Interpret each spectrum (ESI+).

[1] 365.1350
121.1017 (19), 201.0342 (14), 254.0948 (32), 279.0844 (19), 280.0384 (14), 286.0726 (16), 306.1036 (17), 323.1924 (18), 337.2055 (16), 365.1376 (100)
Best ion formula, uncertain: C20H22NaO5+. Another ion of the same compound would help confirm this. Retention time: 365 s.

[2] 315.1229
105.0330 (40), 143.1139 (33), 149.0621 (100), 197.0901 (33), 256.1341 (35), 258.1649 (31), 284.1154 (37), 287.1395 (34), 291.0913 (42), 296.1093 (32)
Best ion formula, uncertain: C18H19O5+. This scan alone may not settle the call. Some main peaks are unassigned, so the spectrum may be mixed. Retention time: 364 s.

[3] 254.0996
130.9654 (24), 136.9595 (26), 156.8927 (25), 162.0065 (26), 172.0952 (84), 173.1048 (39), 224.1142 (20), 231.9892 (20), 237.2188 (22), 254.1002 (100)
Best ion formula, uncertain: C10H17NNaO5+. This scan alone may not settle the call. Some main peaks are unassigned, so the spectrum may be mixed. Retention time: 370 s.

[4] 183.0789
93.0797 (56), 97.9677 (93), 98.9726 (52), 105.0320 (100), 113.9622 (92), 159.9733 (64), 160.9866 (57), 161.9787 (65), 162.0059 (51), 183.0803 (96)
Losses from the precursor: C6H6 to 105.0320. Retention time: 371 s.

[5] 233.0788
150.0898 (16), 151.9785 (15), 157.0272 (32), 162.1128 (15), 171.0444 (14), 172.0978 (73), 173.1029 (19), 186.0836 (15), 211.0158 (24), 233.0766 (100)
Best ion formula, uncertain: C11H14NaO4+. Another ion of the same compound would help confirm this. Some main peaks are unassigned, so the spectrum may be mixed. Retention time: 380 s.

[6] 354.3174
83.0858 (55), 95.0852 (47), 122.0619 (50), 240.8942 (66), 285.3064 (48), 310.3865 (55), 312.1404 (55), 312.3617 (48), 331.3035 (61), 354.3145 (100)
Best ion formula, uncertain: C23H41NNa+. Another ion of the same compound would help confirm this. Some main peaks are unassigned, so the spectrum may be mixed. Retention time: 380 s.

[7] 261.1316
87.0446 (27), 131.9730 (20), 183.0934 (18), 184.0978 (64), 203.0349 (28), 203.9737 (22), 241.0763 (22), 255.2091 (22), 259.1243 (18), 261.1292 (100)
Fragments with one fitting formula: 87.0446 C4H7O2+. Retention time: 366 s.

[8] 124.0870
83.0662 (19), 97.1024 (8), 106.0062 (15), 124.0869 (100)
Best ion formula, uncertain: C6H10N3+. This scan alone may not settle the call. Retention time: 372 s.

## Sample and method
Organism or sample type: Homo sapiens
Mass spectrometer: maXis (Bruker Daltonics maXis series)
Preparation in this study: Stool swab extraction in 96-well plates; C18 reversed-phase LC-MS/MS, positive mode, maXis QTOF.
Sample metadata: material: human stool
Study: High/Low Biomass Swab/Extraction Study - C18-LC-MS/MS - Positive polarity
Tags: HighBiomass, LowBiomass
